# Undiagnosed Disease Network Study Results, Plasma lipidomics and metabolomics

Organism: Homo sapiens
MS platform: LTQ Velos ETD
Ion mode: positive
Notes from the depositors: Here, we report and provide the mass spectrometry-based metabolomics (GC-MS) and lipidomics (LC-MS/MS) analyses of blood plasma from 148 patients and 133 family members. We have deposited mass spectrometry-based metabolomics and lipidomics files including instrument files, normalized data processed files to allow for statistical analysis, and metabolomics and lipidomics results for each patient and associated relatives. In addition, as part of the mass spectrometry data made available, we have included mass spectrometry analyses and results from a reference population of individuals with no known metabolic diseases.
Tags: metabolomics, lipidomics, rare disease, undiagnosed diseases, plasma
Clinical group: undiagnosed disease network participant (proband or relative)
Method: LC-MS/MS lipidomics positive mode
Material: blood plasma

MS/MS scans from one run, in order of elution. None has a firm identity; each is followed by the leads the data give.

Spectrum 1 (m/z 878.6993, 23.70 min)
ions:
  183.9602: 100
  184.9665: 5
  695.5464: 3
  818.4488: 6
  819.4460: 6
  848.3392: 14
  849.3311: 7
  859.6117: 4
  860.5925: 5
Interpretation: Ion formula probably C52H97NO7P+. This scan alone may not settle the call. Much of the strong signal is not assigned to this ion.

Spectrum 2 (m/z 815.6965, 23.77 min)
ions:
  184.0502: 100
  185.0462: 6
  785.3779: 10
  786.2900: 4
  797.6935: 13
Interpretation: Ion formula probably C47H96N2O6P+. This scan alone may not settle the call.

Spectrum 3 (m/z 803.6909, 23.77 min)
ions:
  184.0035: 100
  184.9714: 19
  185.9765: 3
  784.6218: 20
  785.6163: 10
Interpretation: Ion formula probably C46H94N2O6P+. What was isolated is the M+2 isotope of that ion.

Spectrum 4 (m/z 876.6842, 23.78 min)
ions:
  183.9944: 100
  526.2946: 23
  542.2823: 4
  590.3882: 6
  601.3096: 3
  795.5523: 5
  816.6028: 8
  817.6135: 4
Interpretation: Probably PC O-44:6, C52H94NO7P, as [M+H]+. This scan alone may not settle the call.
Peak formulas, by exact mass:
526.2946 C27H45NO7P+
817.6135 C49H86O7P+ (C3H9N lost)

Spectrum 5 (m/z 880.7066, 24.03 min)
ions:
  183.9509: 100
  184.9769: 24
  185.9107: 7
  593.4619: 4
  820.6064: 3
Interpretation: Ion formula probably C52H97NO7P+. What was isolated is the M+2 isotope of that ion.

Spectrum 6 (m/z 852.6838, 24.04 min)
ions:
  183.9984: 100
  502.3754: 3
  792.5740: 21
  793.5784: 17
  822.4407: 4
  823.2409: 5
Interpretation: Ion formula probably C50H95NO7P+. This scan alone may not settle the call.

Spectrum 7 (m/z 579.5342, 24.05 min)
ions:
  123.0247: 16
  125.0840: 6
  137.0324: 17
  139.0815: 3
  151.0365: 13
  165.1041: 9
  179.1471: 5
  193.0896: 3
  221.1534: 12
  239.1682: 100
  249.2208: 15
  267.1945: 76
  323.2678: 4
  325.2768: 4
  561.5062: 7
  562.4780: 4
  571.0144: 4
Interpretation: Composition C37H71O4+; not identified further. This scan alone may not settle the call.

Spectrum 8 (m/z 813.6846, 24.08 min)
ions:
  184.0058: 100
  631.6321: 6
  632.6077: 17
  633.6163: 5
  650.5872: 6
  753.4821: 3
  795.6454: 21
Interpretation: Ion formula probably C47H94N2O6P+. This scan alone may not settle the call.

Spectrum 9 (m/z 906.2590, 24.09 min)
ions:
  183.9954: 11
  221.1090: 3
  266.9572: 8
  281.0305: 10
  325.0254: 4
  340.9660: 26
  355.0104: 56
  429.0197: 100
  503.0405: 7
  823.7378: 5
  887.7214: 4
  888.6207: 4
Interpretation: Likely siloxane background ion. This scan alone may not settle the call.

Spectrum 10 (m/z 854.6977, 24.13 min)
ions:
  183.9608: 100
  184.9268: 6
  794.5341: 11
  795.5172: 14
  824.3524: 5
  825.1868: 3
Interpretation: Ion formula probably C50H97NO7P+. This scan alone may not settle the call. Much of the strong signal is not assigned to this ion.

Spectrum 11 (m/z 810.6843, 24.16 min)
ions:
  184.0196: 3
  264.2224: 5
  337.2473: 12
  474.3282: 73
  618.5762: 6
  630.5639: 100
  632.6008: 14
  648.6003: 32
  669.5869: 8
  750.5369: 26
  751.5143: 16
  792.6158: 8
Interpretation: Composition C48H92NO8+; not identified further. This scan alone may not settle the call.

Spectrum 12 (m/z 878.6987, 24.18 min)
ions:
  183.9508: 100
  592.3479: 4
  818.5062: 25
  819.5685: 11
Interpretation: Ion formula probably C52H97NO7P+. This scan alone may not settle the call. Much of the strong signal is not assigned to this ion.

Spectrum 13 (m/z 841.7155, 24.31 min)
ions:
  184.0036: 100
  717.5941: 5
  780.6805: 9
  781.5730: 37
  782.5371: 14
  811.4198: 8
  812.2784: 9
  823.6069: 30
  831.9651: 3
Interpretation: Ion formula probably C49H98N2O6P+. This scan alone may not settle the call.

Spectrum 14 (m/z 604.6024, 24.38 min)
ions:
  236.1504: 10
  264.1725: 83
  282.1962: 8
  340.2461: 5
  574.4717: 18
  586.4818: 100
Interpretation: Composition C40H78NO2+; not identified further. This scan alone may not settle the call. Much of the strong signal is not assigned to this ion.

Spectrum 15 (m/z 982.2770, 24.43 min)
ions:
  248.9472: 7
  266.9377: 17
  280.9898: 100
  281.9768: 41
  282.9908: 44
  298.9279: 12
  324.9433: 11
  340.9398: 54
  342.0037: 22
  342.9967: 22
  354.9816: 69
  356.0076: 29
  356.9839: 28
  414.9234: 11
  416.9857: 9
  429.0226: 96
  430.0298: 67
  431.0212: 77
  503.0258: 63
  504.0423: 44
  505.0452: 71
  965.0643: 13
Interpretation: Likely siloxane background ion. This scan alone may not settle the call.

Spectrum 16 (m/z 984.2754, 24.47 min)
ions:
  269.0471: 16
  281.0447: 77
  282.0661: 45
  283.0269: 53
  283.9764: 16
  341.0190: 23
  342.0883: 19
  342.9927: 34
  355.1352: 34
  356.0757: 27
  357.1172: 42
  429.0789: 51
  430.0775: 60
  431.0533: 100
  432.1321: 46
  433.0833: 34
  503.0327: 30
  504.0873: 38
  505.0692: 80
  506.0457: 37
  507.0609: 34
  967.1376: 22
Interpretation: Likely siloxane background ion. This scan alone may not settle the call.

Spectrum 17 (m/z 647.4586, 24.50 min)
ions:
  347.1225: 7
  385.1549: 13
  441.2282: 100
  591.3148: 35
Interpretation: Composition C42H64O3P+; not identified further. This scan alone may not settle the call. Much of the strong signal is not assigned to this ion.

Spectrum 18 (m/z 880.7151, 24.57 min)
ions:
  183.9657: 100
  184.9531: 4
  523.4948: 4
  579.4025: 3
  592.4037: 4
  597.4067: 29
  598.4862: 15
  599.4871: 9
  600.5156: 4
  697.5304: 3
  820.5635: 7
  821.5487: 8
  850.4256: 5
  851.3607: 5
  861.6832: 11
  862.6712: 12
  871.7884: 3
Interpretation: Ion formula probably C52H99NO7P+. This scan alone may not settle the call.

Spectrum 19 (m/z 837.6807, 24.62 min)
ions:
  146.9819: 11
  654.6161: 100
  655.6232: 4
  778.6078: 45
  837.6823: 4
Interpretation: Probably SM 42:1;O2, C47H95N2O6P, as [M+Na]+.
Peak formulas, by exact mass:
146.9819 C2H5NaO4P+
778.6078 C44H86NNaO6P+ (C3H9N lost)
837.6823 C47H95N2NaO6P+ precursor

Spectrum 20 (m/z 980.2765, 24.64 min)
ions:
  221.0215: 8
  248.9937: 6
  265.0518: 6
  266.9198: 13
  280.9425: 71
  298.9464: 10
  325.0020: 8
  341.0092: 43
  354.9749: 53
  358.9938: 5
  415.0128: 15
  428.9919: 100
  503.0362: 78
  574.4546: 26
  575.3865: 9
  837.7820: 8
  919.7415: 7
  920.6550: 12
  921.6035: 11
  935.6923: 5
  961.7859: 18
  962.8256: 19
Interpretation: Likely formula C45H51NO22 ([M+Na]+, ion C45H51NNaO22+). This scan alone may not settle the call.
Peak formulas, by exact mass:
325.0020 C7H10NaO13+
354.9749 C7H8NaO15+

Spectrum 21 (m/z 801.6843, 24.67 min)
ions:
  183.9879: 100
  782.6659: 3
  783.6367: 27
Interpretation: Ion formula probably C46H94N2O6P+.

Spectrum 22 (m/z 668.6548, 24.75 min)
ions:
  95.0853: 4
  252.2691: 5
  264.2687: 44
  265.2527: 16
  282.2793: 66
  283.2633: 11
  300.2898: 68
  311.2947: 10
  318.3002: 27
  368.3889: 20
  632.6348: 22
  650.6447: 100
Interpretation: Probably Cer 42:0;O3, C42H85NO4, as [M+H]+.
Peak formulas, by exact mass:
252.2691 C17H34N+
264.2687 C18H34N+
265.2527 C18H33O+
282.2793 C18H36NO+
283.2633 C18H35O2+
300.2898 C18H38NO2+
311.2947 C20H39O2+
318.3002 C18H40NO3+
368.3889 C24H50NO+
632.6348 C42H82NO2+ (2 H2O lost)
650.6447 C42H84NO3+ (H2O lost)
